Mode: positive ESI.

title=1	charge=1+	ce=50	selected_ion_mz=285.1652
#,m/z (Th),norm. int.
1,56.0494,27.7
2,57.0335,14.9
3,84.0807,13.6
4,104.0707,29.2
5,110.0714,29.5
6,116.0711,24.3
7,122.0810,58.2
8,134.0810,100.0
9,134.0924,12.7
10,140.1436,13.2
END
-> Ion C10H25N2O7+, likely [M+H]+ of C10H24N2O7; structure open. Eluted at 865 s.
Ranked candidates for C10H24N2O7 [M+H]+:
  OCC(CO)(CO)NCOCNC(CO)(CO)CO (in silico) (0.13)
  not listed (0.87)
Annotated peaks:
  56.0494 C3H6N+
  57.0335 C3H5O+
  84.0807 C5H10N+
  104.0707 C4H10NO2+
  116.0711 C5H10NO2+
  122.0810 C4H12NO3+
  134.0810 C5H12NO3+
  140.1436 C9H18N+

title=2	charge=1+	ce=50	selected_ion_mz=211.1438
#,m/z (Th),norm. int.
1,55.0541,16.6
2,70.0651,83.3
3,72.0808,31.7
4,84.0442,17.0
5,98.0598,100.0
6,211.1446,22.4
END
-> Ion C11H19N2O2+, likely [M+H]+ of C11H18N2O2; structure open. Class: Carboxylic acids and derivatives. Eluted at 871 s.
Annotated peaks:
  55.0541 C4H7+
  70.0651 C4H8N+
  72.0808 C4H10N+
  84.0442 C4H6NO+
  98.0598 C5H8NO+
  211.1446 C11H19N2O2+ precursor

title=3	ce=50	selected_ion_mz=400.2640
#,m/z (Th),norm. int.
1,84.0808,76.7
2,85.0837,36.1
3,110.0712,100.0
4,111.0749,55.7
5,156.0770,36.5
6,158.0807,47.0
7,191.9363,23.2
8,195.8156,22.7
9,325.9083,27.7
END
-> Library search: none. Formula: undetermined. Small ions: 158.0807 C7H12NO3+, 156.0770 C6H10N3O2+, 110.0712 C5H8N3+, 84.0808 C5H10N+. Possible markers: 110.0712 (histidine immonium), 84.0808 (lysine or pipecolate immonium). Eluted at 873 s.

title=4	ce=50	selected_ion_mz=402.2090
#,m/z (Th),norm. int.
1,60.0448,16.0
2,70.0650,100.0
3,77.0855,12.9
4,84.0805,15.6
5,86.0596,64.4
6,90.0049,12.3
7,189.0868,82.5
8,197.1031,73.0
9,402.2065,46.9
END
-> Ion C15H28N7O6+, likely [M+H]+ of C15H27N7O6; structure open. A better scan would help confirm this. Eluted at 883 s.
Ranked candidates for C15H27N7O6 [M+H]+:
  N=C(N)NCCCC(NC(=O)CN)C(=O)N1CC(O)CC1C(=O)NCC(=O)O (in silico) (0.16)
  not listed (0.84)
Annotated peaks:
  60.0448 C2H6NO+
  70.0650 C4H8N+
  84.0805 C5H10N+
  86.0596 C4H8NO+
  189.0868 C7H13N2O4+
  197.1031 C8H13N4O2+
  402.2065 C15H28N7O6+ precursor

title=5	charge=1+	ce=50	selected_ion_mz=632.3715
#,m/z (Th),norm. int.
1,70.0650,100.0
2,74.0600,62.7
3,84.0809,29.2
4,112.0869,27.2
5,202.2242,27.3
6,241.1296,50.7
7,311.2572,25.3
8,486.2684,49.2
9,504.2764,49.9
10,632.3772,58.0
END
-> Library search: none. Formula: undetermined. Small ions: 112.0869 C5H10N3+, 84.0809 C5H10N+, 74.0600 C3H8NO+, 70.0650 C4H8N+. Possible markers: 84.0809 (lysine or pipecolate immonium), 70.0650 (proline immonium). Eluted at 886 s.

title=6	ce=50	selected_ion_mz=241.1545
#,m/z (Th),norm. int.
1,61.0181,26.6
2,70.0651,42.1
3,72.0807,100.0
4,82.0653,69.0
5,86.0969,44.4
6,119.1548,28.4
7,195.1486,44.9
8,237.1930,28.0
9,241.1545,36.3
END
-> Ion C12H21N2O3+, likely [M+H]+ of C12H20N2O3; structure open. Class: Carboxylic acids and derivatives. Eluted at 886 s.
Annotated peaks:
  70.0651 C4H8N+
  72.0807 C4H10N+
  82.0653 C5H8N+
  86.0969 C5H12N+
  195.1486 C11H19N2O+
  241.1545 C12H21N2O3+ precursor

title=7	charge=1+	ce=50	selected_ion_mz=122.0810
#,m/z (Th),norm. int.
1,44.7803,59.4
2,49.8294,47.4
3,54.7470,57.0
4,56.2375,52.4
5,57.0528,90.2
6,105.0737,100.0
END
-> Best ion formula, uncertain: C4H12NO3+. Much of the strong signal is not assigned to this ion. Eluted at 889 s.

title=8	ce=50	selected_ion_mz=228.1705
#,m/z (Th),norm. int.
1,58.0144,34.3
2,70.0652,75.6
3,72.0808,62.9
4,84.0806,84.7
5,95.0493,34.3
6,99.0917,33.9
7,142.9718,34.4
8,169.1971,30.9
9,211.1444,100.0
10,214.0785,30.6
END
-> Best ion formula, uncertain: C11H22N3O2+. The spectrum may be mixed. Eluted at 903 s.
Annotated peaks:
  70.0652 C4H8N+
  72.0808 C4H10N+
  84.0806 C5H10N+
  95.0493 C6H7O+
  99.0917 C5H11N2+
  211.1444 C11H19N2O2+

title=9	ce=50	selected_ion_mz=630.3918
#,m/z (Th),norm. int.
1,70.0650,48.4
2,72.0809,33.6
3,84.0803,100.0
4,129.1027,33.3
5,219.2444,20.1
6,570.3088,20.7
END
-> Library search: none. Ranked ion formulas (unconfirmed): C36H57NO6P+ (73% of fragment height). Small ions: 84.0803 C5H10N+, 72.0809 C4H10N+, 70.0650 C4H8N+. Possible markers: 84.0803 (lysine or pipecolate immonium), 70.0650 (proline immonium). Eluted at 907 s.

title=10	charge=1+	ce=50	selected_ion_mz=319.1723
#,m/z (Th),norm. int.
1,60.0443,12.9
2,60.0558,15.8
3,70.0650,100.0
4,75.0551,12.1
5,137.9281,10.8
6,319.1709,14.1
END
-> Ion C11H23N6O5+, likely [M+H]+ of C11H22N6O5; structure open. Class: Polypeptides. A better scan would help confirm this. Eluted at 912 s.
Ranked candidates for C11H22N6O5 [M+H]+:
  Arg-Ser-Gly, NC(N)=NCCCC(N)C(=O)NC(CO)C(=O)NCC(=O)O (0.37)
  Ser-Arg-Gly, NC(N)=NCCCC(NC(=O)C(N)CO)C(=O)NCC(=O)O (0.06)
  not listed (0.57)
Annotated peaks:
  60.0443 C2H6NO+
  70.0650 C4H8N+
  75.0551 C2H7N2O+
  319.1709 C11H23N6O5+ precursor

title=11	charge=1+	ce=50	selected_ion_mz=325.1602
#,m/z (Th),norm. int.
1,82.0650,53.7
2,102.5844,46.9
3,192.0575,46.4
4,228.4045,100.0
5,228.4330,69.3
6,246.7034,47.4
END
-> The ion is C12H25N2O8+. A better scan would help confirm this. Much of the strong signal is not assigned to this ion. Eluted at 914 s.

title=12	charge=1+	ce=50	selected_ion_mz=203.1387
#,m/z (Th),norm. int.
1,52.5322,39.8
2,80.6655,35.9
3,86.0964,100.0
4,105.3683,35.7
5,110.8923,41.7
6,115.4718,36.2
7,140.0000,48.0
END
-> Best ion formula, uncertain: C9H19N2O3+. Much of the strong signal is not assigned to this ion. Eluted at 942 s.

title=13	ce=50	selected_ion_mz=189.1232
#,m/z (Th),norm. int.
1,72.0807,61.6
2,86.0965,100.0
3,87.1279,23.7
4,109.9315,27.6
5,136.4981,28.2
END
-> The ion is C8H17N2O3+. Class: Carboxylic acids and derivatives. May be an in-source fragment. Eluted at 951 s.
Annotated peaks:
  72.0807 C4H10N+
  86.0965 C5H12N+

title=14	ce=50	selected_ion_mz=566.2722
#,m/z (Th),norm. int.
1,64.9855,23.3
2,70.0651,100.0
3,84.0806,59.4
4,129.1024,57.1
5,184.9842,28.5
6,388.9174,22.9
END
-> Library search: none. Formula: undetermined. Small ions: 129.1024 C6H13N2O+, 84.0806 C5H10N+, 70.0651 C4H8N+. Possible markers: 84.0806 (lysine or pipecolate immonium), 70.0651 (proline immonium). Eluted at 961 s.

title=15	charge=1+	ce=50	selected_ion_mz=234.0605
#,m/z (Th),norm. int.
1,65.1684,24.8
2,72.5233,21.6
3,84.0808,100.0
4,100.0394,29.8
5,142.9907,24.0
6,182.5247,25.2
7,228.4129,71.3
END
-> Best ion formula, uncertain: C8H12NO7+. A better scan would help confirm this. Much of the strong signal is not assigned to this ion. Eluted at 980 s.

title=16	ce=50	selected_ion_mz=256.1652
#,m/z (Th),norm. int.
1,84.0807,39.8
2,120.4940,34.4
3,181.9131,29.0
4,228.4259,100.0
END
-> Best ion formula, uncertain: C12H22N3O3+. A better scan would help confirm this. Much of the strong signal is not assigned to this ion. Eluted at 999 s.

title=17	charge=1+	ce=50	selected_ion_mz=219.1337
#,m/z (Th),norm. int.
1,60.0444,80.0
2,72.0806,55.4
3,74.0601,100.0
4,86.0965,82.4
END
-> Ion C9H19N2O4+, likely [M+H]+ of C9H18N2O4; structure open. Eluted at 1037 s.
Annotated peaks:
  60.0444 C2H6NO+
  72.0806 C4H10N+
  74.0601 C3H8NO+
  86.0965 C5H12N+

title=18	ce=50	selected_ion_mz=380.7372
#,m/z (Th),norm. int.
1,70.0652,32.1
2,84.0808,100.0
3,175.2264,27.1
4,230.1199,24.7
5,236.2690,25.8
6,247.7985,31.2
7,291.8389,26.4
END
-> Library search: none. Formula: undetermined. Small ions: 84.0808 C5H10N+, 70.0652 C4H8N+. Possible markers: 84.0808 (lysine or pipecolate immonium), 70.0652 (proline immonium). Eluted at 1045 s.

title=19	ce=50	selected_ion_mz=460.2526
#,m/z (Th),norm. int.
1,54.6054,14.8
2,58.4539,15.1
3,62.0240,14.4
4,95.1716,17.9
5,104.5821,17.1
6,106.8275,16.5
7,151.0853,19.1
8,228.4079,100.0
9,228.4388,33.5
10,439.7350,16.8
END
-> The ion is C21H35N5NaO5+. This ion alone may not settle the call. Much of the strong signal is not assigned to this ion. Eluted at 1051 s.

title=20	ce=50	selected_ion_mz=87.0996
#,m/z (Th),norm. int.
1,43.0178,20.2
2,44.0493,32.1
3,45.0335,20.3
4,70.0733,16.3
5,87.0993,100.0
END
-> The ion is C5H12N+. The selected precursor is its M+1 isotope peak. Eluted at 1095 s.

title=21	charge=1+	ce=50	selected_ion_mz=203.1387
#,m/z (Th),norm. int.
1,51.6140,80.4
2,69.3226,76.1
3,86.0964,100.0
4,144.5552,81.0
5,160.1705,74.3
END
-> The ion is C9H19N2O3+. A better scan would help confirm this. Much of the strong signal is not assigned to this ion. Eluted at 1100 s.

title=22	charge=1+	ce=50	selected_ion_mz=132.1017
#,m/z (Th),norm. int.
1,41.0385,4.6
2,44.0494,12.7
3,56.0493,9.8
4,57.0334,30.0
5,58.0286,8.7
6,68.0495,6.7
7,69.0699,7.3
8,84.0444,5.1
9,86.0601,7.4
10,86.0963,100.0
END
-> Likely Leucine, CC(C)CC(N)C(=O)O or a close isomer (C6H13NO2, [M+H]+). Class: Carboxylic acids and derivatives. Eluted at 1121 s.
Ranked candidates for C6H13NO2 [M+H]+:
  Leucine, CC(C)CC(N)C(=O)O (0.83)
  not listed (0.17)
Annotated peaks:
  41.0385 C3H5+
  44.0494 C2H6N+
  56.0493 C3H6N+
  57.0334 C3H5O+
  58.0286 C2H4NO+
  68.0495 C4H6N+
  69.0699 C5H9+
  84.0444 C4H6NO+
  86.0601 C4H8NO+
  86.0963 C5H12N+

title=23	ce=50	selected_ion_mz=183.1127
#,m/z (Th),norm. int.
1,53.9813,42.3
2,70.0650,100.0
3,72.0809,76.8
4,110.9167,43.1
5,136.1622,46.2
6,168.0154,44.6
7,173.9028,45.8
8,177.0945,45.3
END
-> Best ion formula, uncertain: C9H15N2O2+. Much of the strong signal is not assigned to this ion. The spectrum may be mixed. Eluted at 1144 s.

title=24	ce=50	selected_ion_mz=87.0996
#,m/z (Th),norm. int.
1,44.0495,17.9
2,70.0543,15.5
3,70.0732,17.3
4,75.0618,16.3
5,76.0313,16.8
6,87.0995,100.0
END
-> The ion is C5H12N+. The selected precursor is its M+1 isotope peak. Eluted at 1169 s.

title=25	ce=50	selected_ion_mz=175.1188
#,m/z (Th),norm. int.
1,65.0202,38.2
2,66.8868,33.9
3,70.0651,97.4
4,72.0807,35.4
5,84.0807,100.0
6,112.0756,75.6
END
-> [M+H]+ of C6H14N4O2, probably Arginine, NC(N)=NCCCC(N)C(=O)O. Class: Carboxylic acids and derivatives. The spectrum may be mixed. Eluted at 1175 s.
Ranked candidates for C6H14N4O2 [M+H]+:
  Arginine, NC(N)=NCCCC(N)C(=O)O (0.72)
  not listed (0.28)
Annotated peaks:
  70.0651 C4H8N+
  72.0807 C4H10N+
  84.0807 C5H10N+

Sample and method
Species: Escherichia coli
MS platform: Thermo Orbitrap Exploris 240
Strain: clinical isolate
Dose: 4x MIC
Time: 0 h
Material: culture supernatant
Project: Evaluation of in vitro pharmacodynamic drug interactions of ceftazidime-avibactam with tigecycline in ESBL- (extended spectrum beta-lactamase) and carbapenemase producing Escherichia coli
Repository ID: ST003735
